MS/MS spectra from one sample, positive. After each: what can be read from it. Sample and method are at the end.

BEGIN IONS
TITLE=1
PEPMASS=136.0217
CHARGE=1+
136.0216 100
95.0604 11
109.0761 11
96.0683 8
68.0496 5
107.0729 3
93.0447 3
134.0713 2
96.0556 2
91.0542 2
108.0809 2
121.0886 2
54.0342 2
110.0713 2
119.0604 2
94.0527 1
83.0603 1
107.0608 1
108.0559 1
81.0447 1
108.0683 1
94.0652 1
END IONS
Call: Tentative composition C7H6NS+. The call may need more than this one scan. Retention time: 10.2 min.

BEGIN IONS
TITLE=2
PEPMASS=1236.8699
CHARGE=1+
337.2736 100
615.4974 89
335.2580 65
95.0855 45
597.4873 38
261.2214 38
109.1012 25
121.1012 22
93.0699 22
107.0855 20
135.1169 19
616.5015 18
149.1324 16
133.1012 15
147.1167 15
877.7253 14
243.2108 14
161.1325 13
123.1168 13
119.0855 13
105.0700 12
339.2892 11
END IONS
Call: Low-mass fragments fit 161.1325 C12H17+, 149.1324 C11H17+, 147.1167 C11H15+, 135.1169 C10H15+, 133.1012 C10H13+, 123.1168 C9H15+, 121.1012 C9H13+, 119.0855 C9H11+, 109.1012 C8H13+, 107.0855 C8H11+, 105.0700 C8H9+, 95.0855 C7H11+, 93.0699 C7H9+. Retention time: 10.2 min.

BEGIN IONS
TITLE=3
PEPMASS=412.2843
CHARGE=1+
214.1073 100
182.1176 69 C10H16NO2+
412.2842 56 C26H38NO3+ (precursor)
394.2737 28 C26H36NO2+ (loss of H2O)
170.1175 16 C9H16NO2+
213.1637 13 C16H21+
384.2894 10 C25H38NO2+ (loss of CO)
225.1639 9 C17H21+
196.0968 9 C10H14NO3+
143.0856 9 C11H11+
217.1949 8 C16H25+
231.1744 8 C16H23O+
224.1644 7 C13H22NO2+
196.1330 7 C11H18NO2+
215.1109 6
395.2770 5
183.1209 5
97.0648 4 C6H9O+
109.1012 4 C8H13+
119.0857 4 C9H11+
201.1640 4 C15H21+
95.0856 4
END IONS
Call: Ion formula C26H38NO3+; adduct and structure open. Retention time: 10.2 min.

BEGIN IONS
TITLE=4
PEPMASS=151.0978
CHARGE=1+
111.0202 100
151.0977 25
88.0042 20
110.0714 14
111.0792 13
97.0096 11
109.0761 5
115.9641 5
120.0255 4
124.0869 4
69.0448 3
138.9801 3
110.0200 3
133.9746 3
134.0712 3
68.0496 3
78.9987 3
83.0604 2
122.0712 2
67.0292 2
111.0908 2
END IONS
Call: Tentative composition C7H11N4+. Some main peaks are unassigned, so the spectrum may be mixed. Retention time: 10.1 min.

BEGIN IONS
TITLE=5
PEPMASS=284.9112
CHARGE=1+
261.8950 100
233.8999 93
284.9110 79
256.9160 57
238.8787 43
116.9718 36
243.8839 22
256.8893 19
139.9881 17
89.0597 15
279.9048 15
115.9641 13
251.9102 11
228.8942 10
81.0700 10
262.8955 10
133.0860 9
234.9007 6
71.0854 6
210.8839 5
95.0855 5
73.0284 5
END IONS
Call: Likely inorganic or metal-containing ion. Retention time: 10.3 min.

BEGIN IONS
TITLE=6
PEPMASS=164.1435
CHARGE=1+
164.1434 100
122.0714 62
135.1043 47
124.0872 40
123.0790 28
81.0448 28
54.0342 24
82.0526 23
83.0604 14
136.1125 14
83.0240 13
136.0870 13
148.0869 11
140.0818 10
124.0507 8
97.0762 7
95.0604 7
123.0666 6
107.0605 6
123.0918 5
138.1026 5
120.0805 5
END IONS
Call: Tentative composition C11H18N+. Retention time: 10.2 min.

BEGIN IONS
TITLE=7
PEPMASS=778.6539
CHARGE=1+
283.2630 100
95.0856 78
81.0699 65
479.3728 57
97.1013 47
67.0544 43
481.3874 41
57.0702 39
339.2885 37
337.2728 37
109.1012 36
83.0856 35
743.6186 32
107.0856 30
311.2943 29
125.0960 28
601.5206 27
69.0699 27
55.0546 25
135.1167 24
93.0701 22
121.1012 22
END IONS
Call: Precursor loses H2O + NH3 to 743.6186. Low-mass fragments fit 135.1167 C10H15+, 125.0960 C8H13O+, 121.1012 C9H13+, 109.1012 C8H13+, 107.0856 C8H11+, 97.1013 C7H13+, 95.0856 C7H11+, 93.0701 C7H9+, 83.0856 C6H11+, 81.0699 C6H9+, 69.0699 C5H9+, 67.0544 C5H7+, 57.0702 C4H9+, 55.0546 C4H7+. Retention time: 10.3 min.

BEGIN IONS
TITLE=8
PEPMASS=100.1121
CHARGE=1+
100.1120 100 C6H14N+ (precursor)
59.0606 68
58.0654 50 C3H8N+ (loss of C3H6)
57.0702 41 C4H9+ (loss of C2H5N)
83.0855 31 C6H11+ (loss of NH3)
82.0651 16
55.0546 13 C4H7+ (loss of C2H7N)
56.0498 12 C3H6N+ (loss of C3H8)
58.0290 9
60.0446 8
72.0682 5
72.0444 4
72.0808 4 C4H10N+ (loss of C2H4)
84.0808 3 C5H10N+ (loss of CH4)
69.0336 3
57.0450 2
83.0604 2
83.0239 2
70.0652 2
53.0026 1
84.0887 1
END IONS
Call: Likely formula C6H13N ([M+H]+, ion C6H14N+). Retention time: 10.2 min.

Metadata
MS platform: Q Exactive
Study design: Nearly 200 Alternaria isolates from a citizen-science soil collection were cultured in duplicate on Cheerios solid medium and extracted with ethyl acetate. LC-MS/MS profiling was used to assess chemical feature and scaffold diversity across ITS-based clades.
This injection: method: C18 reverse phase, positive ESI, Q Exactive; material: altertoxin II; run type: standard; extract: ethyl acetate
Dataset: Chemical and Genetic Fungal Diversity
Tags: LCMS, ALTERNARIA
Repository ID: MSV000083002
